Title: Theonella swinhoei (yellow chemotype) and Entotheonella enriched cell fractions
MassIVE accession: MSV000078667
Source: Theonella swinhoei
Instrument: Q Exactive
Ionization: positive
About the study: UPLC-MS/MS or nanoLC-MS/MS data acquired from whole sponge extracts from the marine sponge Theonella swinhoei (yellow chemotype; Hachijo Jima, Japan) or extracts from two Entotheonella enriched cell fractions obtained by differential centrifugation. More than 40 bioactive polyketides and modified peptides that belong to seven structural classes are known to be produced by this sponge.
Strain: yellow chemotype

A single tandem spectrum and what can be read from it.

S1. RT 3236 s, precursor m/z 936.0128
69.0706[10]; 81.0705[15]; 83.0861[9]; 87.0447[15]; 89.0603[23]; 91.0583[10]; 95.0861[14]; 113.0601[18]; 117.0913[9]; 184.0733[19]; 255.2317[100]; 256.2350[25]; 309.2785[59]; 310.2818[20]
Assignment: Fragments with one fitting formula: 89.0603 C4H9O2+, 87.0447 C4H7O2+, 83.0861 C6H11+, 81.0705 C6H9+, 69.0706 C5H9+. No formula scored well. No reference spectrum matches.
